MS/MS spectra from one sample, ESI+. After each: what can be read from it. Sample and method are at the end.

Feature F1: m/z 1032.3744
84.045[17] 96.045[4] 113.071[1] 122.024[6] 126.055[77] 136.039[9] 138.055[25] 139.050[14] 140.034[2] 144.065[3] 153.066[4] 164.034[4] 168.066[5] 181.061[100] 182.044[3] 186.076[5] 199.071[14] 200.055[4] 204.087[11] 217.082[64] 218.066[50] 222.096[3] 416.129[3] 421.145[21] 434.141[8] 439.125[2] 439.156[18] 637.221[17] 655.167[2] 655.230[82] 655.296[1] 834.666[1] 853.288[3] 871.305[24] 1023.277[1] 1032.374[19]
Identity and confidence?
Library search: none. Formula: undetermined. By mass alone: 139.050 C6H7N2O2+, 138.055 C7H8NO2+, 136.039 C7H6NO2+, 126.055 C6H8NO2+, 122.024 C6H4NO2+, 84.045 C4H6NO+. Possible markers: 84.045 (glutamate or glutamine fragment). Collision energy 30.

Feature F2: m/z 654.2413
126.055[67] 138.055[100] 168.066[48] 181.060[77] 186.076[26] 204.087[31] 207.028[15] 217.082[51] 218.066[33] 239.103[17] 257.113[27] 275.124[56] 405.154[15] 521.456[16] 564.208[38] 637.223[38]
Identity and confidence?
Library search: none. Formula: undetermined. By mass alone: 168.066 C8H10NO3+, 138.055 C7H8NO2+, 126.055 C6H8NO2+. Collision energy 30.

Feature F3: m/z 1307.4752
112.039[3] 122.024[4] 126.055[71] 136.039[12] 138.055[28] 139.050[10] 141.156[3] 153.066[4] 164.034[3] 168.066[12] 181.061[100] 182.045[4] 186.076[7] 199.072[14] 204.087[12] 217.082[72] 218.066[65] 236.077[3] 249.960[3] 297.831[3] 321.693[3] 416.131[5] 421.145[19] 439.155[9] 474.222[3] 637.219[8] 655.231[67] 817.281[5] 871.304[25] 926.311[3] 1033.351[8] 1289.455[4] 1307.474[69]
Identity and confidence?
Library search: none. Formula: undetermined. By mass alone: 168.066 C8H10NO3+, 138.055 C7H8NO2+, 136.039 C7H6NO2+, 126.055 C6H8NO2+. Collision energy 30.

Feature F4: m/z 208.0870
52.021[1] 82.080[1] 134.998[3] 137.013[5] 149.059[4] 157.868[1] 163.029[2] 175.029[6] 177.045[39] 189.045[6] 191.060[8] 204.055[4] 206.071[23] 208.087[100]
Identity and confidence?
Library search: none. Candidate ion formulas, none certain: C13H10N3+ (48% of fragment height). Top candidate: [M+H]+ of C13H9N3. Mass differences fit NH3 to 191.060, CH5N to 177.045. Collision energy 30.

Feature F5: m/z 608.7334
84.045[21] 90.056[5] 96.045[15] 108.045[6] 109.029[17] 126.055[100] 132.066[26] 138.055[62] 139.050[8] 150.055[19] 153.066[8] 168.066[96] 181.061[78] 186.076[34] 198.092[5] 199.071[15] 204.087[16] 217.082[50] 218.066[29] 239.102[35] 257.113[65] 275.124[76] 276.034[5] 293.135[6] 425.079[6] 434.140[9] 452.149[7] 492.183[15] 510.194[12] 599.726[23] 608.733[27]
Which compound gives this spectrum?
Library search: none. Formula: undetermined. By mass alone: 168.066 C8H10NO3+, 153.066 C7H9N2O2+, 150.055 C8H8NO2+, 139.050 C6H7N2O2+, 138.055 C7H8NO2+, 132.066 C5H10NO3+, 126.055 C6H8NO2+, 109.029 C6H5O2+, 108.045 C6H6NO+, 96.045 C5H6NO+, 90.056 C3H8NO2+, 84.045 C4H6NO+. Possible markers: 84.045 (glutamate or glutamine fragment). Collision energy 30.

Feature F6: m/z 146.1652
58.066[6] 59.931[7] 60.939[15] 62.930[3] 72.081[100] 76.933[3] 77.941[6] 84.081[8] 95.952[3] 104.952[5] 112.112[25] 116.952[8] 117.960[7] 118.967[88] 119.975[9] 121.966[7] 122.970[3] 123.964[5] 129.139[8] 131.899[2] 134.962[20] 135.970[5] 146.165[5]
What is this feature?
Composition C7H20N3+; not identified further. Possibly formed in the source. Some main peaks are unassigned, so the spectrum may be mixed. Collision energy 30.

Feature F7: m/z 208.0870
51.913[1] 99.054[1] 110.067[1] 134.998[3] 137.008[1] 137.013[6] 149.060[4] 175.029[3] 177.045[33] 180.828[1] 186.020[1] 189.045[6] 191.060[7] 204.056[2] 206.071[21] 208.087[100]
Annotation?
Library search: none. Candidate ion formulas, none certain: C13H10N3+ (33% of fragment height). Top candidate: [M+H]+ of C13H9N3. Mass differences fit NH3 to 191.060, CH5N to 177.045. Collision energy 30.

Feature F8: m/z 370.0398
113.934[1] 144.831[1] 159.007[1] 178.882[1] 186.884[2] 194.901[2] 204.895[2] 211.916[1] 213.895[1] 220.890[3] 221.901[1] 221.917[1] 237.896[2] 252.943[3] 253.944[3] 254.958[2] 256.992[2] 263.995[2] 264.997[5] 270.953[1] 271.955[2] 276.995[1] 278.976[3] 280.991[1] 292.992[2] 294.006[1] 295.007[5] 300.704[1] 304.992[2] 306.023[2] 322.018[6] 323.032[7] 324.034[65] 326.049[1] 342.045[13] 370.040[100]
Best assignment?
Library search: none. Formula: undetermined. Mass differences fit CO to 342.045, CH2O2 to 324.034. Collision energy 30.

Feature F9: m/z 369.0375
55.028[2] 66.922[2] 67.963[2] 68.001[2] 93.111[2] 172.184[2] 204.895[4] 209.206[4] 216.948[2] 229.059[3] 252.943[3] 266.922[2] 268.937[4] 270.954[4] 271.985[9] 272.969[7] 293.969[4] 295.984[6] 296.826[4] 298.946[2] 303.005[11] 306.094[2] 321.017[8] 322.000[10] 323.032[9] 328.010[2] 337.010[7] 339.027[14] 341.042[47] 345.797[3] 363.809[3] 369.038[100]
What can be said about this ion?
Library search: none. Formula: undetermined. Mass differences fit CO to 341.042, CH2O to 339.027, CH2O2 to 323.032. Collision energy 30.

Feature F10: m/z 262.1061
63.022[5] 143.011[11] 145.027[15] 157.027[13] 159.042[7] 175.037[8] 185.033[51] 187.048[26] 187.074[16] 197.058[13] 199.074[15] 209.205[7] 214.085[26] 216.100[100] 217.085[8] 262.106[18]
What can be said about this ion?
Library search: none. Formula: undetermined. Mass differences fit CH2O2 to 216.100, C2H5NO2 to 187.074. Collision energy 30.

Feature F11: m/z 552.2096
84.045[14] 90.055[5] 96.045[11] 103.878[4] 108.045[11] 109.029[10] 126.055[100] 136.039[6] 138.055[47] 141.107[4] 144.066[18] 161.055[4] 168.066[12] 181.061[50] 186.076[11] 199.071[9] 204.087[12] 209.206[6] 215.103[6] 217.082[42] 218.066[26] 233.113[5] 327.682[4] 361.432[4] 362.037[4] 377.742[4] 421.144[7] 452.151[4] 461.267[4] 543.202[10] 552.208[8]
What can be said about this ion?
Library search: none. Formula: undetermined. By mass alone: 168.066 C8H10NO3+, 144.066 C6H10NO3+, 138.055 C7H8NO2+, 136.039 C7H6NO2+, 126.055 C6H8NO2+, 109.029 C6H5O2+, 108.045 C6H6NO+, 96.045 C5H6NO+, 90.055 C3H8NO2+, 84.045 C4H6NO+. Collision energy 30.

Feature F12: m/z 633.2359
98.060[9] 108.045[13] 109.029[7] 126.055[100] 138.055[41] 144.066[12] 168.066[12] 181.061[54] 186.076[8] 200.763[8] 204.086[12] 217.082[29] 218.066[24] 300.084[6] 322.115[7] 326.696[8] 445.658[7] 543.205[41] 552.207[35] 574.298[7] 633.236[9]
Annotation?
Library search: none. Formula: undetermined. By mass alone: 168.066 C8H10NO3+, 144.066 C6H10NO3+, 138.055 C7H8NO2+, 126.055 C6H8NO2+, 109.029 C6H5O2+, 108.045 C6H6NO+, 98.060 C5H8NO+. Collision energy 30.

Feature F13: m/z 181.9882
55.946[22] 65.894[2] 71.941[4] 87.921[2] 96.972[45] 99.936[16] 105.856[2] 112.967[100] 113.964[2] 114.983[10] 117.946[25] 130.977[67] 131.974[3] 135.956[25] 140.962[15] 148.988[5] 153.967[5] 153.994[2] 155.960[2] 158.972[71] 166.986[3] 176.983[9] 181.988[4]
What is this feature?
Likely inorganic or metal-containing ion. Collision energy 30.

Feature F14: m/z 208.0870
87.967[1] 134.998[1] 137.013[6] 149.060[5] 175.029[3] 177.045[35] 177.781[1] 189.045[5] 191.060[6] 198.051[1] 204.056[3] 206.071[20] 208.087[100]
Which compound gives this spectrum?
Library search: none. Formula: undetermined. Mass differences fit NH3 to 191.060, CH5N to 177.045. Collision energy 30.
